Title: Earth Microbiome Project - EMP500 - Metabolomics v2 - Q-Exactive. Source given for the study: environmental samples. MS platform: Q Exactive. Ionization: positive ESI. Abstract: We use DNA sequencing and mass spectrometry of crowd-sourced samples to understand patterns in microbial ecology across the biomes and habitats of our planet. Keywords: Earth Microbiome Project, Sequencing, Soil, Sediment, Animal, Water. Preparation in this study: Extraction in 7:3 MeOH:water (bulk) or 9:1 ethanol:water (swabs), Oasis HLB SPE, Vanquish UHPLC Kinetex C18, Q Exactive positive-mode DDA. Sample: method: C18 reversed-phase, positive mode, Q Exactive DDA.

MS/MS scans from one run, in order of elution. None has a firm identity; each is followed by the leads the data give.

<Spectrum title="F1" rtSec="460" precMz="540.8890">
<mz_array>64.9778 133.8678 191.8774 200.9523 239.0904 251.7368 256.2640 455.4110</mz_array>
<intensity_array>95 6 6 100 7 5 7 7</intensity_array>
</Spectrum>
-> Likely inorganic or metal-containing ion. Estimated probability 0.80.

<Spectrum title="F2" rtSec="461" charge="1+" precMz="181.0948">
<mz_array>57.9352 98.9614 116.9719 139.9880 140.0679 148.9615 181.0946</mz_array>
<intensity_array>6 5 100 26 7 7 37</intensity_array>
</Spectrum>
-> Tentative composition C7H14N2NaO2+. Some main peaks are unassigned, so the spectrum may be mixed.

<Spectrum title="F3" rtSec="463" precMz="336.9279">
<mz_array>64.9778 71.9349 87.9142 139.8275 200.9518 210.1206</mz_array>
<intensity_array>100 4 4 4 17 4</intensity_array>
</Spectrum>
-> Likely inorganic or metal-containing ion. Estimated probability 0.65.

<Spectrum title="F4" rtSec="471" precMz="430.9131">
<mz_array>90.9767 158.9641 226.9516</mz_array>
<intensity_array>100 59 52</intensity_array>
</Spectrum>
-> Likely inorganic or metal-containing ion. Estimated probability 0.80.

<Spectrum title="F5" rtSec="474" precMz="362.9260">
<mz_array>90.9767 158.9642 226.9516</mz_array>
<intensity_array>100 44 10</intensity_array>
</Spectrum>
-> Likely salt cluster ion: C5H5O10Na6+. Estimated probability 0.94.

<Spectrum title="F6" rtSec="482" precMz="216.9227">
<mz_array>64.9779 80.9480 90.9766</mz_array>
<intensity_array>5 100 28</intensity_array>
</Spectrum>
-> Likely salt cluster ion: C2H2O4ClNa4+. This scan alone may not settle the call. Estimated probability 0.95.

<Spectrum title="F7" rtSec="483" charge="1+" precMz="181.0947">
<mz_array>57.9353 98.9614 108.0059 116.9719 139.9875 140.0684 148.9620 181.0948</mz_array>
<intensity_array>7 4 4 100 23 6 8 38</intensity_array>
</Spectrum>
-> Tentative composition C7H14N2NaO2+. Some main peaks are unassigned, so the spectrum may be mixed.

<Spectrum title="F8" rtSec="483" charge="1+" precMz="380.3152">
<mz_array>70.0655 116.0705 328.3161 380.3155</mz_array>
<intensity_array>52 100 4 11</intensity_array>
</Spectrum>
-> Tentative composition C23H42NO3+. Estimated probability 0.83.
Fragment ions: 70.0655: C4H8N+; 116.0705: C5H10NO2+; 380.3155: C23H42NO3+ (precursor)

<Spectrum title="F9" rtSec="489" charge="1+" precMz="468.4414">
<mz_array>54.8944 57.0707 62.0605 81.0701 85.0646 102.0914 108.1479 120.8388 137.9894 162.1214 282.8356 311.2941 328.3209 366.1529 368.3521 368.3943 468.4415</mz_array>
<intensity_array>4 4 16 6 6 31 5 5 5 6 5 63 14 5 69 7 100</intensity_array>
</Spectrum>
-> Likely CCCCCCCCCCCCCCCCCC(=O)OCCN1C(C)(C)CC(O)CC1(C)C or a close isomer (C29H57NO3, [M+H]+). Likely class: Fatty Acyls. Estimated probability 0.70.
Structure candidates for C29H57NO3 [M+H]+, most likely first: CCCCCCCCCCCCCCCCCC(=O)OCCN1C(C)(C)CC(O)CC1(C)C: 0.70; not listed: 0.30
Fragment ions: 57.0707: C4H9+; 62.0605: C2H8NO+; 81.0701: C6H9+; 85.0646: C5H9O+; 102.0914: C5H12NO+; 311.2941: C20H39O2+; 328.3209: C20H42NO2+; 368.3521: C23H46NO2+; 468.4415: C29H58NO3+ (precursor)

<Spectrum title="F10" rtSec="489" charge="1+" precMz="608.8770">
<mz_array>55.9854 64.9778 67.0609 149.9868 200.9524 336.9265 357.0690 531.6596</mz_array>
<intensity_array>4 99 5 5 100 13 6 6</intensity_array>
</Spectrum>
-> Likely inorganic or metal-containing ion. Estimated probability 0.80.

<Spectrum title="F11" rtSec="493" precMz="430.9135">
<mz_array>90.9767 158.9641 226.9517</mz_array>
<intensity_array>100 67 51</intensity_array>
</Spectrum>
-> Likely salt cluster ion: C6H6O12Na7+. Estimated probability 0.84.

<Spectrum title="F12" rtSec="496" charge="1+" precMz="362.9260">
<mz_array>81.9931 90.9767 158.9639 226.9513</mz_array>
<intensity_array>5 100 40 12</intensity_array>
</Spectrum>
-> Likely salt cluster ion: C5H5O10Na6+. Estimated probability 0.94.

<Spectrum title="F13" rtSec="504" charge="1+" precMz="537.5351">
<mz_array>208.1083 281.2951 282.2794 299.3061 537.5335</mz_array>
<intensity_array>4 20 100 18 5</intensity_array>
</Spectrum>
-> Likely N-[2-(hexadecanoylamino)ethyl]hexadecanamide, CCCCCCCCCCCCCCCC(=O)NCCNC(=O)CCCCCCCCCCCCCCC or a close isomer (C34H68N2O2, [M+H]+). Likely class: Fatty Acyls. Estimated probability 0.72.
Structure candidates for C34H68N2O2 [M+H]+, most likely first: N-[2-(hexadecanoylamino)ethyl]hexadecanamide, CCCCCCCCCCCCCCCC(=O)NCCNC(=O)CCCCCCCCCCCCCCC: 0.72; 2-hexyl-N-[2-(2-hexyldecanoylamino)ethyl]decanamide, CCCCCCCCC(CCCCCC)C(=O)NCCNC(=O)C(CCCCCC)CCCCCCCC: 0.04; not listed: 0.24
Fragment ions: 281.2951: C18H37N2+; 282.2794: C18H36NO+; 299.3061: C18H39N2O+; 537.5335: C34H69N2O2+ (precursor)

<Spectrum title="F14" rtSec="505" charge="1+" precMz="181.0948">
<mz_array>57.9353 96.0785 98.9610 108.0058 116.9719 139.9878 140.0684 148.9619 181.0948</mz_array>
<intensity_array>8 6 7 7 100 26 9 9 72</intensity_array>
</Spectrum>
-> Tentative composition C7H14N2NaO2+. Some main peaks are unassigned, so the spectrum may be mixed.

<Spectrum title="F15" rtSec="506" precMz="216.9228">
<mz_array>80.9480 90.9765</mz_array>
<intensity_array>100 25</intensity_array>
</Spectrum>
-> Likely inorganic or metal-containing ion. Estimated probability 0.65.

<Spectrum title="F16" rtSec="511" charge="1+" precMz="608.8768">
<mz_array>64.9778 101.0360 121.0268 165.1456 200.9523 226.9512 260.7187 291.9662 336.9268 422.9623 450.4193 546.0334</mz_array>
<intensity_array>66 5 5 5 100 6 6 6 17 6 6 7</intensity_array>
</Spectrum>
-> Likely inorganic or metal-containing ion. Estimated probability 0.80.

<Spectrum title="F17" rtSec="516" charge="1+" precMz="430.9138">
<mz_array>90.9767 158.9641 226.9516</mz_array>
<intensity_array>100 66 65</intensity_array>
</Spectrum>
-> Likely salt cluster ion: C6H6O12Na7+. Estimated probability 0.84.

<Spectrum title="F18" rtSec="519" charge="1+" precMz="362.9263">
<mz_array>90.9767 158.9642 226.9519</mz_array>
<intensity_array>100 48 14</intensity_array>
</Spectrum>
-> Likely salt cluster ion: C5H5O10Na6+. Estimated probability 0.94.

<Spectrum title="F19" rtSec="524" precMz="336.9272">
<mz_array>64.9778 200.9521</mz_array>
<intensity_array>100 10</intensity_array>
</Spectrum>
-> Likely inorganic or metal-containing ion. Estimated probability 0.65.

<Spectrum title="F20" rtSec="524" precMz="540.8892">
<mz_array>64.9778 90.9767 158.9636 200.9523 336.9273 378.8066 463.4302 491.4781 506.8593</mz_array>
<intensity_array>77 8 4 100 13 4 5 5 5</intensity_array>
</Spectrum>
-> Likely inorganic or metal-containing ion. Estimated probability 0.80.

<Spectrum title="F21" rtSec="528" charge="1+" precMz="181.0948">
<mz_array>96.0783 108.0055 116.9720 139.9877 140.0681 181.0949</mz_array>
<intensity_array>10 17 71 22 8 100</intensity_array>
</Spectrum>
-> Tentative composition C7H14N2NaO2+.

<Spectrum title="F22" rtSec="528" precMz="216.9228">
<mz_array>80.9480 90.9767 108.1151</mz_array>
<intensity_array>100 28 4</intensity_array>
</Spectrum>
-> Likely salt cluster ion: C2H2O4ClNa4+. This scan alone may not settle the call. Estimated probability 0.95.

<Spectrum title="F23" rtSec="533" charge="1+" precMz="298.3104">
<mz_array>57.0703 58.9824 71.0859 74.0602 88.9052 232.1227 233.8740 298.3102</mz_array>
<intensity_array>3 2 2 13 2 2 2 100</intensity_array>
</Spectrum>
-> Ion C19H40NO+, likely [M+H]+ of C19H39NO; structure open. Estimated probability 0.85.
Fragment ions: 57.0703: C4H9+; 71.0859: C5H11+; 74.0602: C3H8NO+; 298.3102: C19H40NO+ (precursor)

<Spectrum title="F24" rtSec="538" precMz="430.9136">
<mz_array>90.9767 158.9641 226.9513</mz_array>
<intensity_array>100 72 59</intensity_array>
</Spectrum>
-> Likely salt cluster ion: C6H6O12Na7+. Estimated probability 0.84.

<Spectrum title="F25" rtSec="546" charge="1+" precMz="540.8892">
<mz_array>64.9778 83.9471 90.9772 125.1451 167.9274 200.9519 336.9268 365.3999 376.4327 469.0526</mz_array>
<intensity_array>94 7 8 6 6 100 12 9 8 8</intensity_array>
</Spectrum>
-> Likely inorganic or metal-containing ion. Estimated probability 0.80.
